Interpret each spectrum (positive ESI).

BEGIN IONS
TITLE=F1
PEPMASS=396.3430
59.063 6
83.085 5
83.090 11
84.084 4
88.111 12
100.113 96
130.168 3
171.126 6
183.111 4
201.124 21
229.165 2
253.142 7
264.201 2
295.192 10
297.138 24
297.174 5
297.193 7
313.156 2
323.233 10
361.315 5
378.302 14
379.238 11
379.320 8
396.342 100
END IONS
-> Fragments with one fitting formula: 100.113 C6H14N+, 88.111 C5H14N+, 83.085 C6H11+. Elutes at 1.5 min.

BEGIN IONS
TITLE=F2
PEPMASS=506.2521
100.111 2
105.071 19 C8H9+
119.047 8
185.090 2
229.088 3
247.093 3
249.113 15 C14H17O4+
293.102 6 C15H17O6+
365.267 29
369.169 18 C22H25O5+
383.151 6 C22H23O6+
489.228 100 C30H33O6+
506.246 24
END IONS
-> Ion formula probably C30H36NO6+. Confidence 0.57. Elutes at 1.5 min.

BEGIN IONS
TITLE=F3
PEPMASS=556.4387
89.061 5 C4H9O2+
133.086 11 C6H13O3+
177.112 7 C8H17O4+
221.140 2 C10H21O5+
265.165 1
283.176 1
327.201 2 C14H31O8+
353.218 1
371.228 44 C16H35O9+
497.341 1
498.345 7
503.411 3
521.419 10
539.418 12 C28H59O9+
556.441 100 C28H62NO9+ (precursor)
END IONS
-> Tentatively Octaethylene glycol monododecyl ether, CCCCCCCCCCCCOCCOCCOCCOCCOCCOCCOCCOCCO or a related isomer (C28H58O9, [M+NH4]+). Likely class: Organooxygen compounds. Confidence 0.60. Elutes at 1.6 min.
Possible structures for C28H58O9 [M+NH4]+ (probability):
  0.60 Octaethylene glycol monododecyl ether, CCCCCCCCCCCCOCCOCCOCCOCCOCCOCCOCCOCCO
  0.03 CCCCCCCCCCC(C)OCCOCCOCCOCCOCCOCCOCCOCCO (in silico)
  0.37 something else

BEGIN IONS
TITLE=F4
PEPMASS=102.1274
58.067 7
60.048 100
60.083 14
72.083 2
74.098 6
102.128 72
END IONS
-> Ion formula probably C6H16N+. Elutes at 1.6 min.

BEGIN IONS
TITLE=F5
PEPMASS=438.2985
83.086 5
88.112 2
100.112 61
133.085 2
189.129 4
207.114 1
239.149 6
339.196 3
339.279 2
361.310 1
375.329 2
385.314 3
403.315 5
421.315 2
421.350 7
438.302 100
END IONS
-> Fragments with one fitting formula: 100.112 C6H14N+, 83.086 C6H11+. Candidate ion formulas, none certain: C21H45NO6P+ (67% of fragment height). Elutes at 1.5 min.

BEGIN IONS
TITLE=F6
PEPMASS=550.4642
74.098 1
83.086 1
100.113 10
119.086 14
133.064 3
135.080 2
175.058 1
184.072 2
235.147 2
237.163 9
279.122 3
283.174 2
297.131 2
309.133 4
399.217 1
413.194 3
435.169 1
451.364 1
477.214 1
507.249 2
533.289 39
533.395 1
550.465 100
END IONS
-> Fragments with one fitting formula: 119.086 C9H11+, 100.113 C6H14N+. Elutes at 1.6 min.

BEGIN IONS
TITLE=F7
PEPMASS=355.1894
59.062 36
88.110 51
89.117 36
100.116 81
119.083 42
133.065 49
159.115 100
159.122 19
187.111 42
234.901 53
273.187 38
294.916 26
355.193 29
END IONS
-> Ion formula probably C22H27O4+. Elutes at 1.5 min.

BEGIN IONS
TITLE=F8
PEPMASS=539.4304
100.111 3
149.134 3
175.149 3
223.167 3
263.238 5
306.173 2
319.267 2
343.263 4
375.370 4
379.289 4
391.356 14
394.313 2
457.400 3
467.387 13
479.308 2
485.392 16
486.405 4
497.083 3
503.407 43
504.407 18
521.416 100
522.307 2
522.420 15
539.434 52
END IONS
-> Ion formula probably C32H59O6+. A better scan would help confirm this. Elutes at 1.5 min.

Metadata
Organism: Homo sapiens
Treatment: peak exercise
Material: plasma
Clinical group: healthy control
Method: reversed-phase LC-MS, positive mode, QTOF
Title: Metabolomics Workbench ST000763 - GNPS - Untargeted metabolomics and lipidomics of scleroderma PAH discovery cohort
Tags: Metabolomics Workbench, ST000763, MS analysis
